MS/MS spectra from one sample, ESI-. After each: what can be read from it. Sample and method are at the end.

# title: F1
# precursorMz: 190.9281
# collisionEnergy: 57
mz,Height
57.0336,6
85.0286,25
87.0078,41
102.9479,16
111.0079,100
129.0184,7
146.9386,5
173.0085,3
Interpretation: Likely inorganic or metal-containing ion. A better scan would help confirm this. Estimated probability 0.78. The spectrum may be mixed. Observed at 217 s.

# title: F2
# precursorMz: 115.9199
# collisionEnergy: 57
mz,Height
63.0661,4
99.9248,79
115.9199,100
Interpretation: Likely inorganic or metal-containing ion. A better scan would help confirm this. Estimated probability 0.78. Observed at 217 s.

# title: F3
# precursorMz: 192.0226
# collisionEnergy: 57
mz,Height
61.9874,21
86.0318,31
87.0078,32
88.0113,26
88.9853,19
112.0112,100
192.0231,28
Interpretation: Composition C6H7O7-; not identified further. The selected precursor is its M+1 isotope peak. Observed at 217 s.

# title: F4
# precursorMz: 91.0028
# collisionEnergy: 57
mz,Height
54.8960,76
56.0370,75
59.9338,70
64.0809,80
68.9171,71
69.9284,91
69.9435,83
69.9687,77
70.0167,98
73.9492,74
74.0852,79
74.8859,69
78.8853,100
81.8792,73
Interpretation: Likely inorganic or metal-containing ion. Estimated probability 0.65. Observed at 217 s.

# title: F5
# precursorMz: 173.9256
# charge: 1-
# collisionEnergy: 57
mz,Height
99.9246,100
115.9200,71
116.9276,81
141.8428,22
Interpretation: Likely metal adduct ion. Estimated probability 0.86. Observed at 218 s.

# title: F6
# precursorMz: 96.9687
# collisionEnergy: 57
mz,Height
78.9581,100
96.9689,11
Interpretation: Tentative composition CH2ClO3-. A better scan would help confirm this. Estimated probability 0.79. Observed at 218 s.
Peak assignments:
78.9581 CClO2- (H2O lost)
96.9689 CH2ClO3- (precursor)

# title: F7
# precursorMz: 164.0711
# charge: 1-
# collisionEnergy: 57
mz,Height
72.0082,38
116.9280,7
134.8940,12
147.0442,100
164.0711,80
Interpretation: [M-H]- of C9H11NO2, probably Phenylalanine, NC(Cc1ccccc1)C(=O)O. Likely class: Carboxylic acids and derivatives. Estimated probability 0.75. Observed at 219 s.
Peak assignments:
72.0082 C2H2NO2- (C7H8 lost)
147.0442 C9H7O2- (NH3 lost)
164.0711 C9H10NO2- (precursor)
Chance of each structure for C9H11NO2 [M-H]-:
Phenylalanine, NC(Cc1ccccc1)C(=O)O 75%
other 25%

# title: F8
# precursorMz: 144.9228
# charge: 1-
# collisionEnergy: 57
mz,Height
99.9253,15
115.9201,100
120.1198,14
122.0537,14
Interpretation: Likely inorganic or metal-containing ion. Estimated probability 0.65. Observed at 219 s.

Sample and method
Mass spectrometer: Thermo Q Exactive HF hybrid Orbitrap
Run type: medium control
Material: bacterial growth medium
Dose: 20 µM
Treatment: Granisetronhydrochloride
Medium: Brain Heart Infusion
Run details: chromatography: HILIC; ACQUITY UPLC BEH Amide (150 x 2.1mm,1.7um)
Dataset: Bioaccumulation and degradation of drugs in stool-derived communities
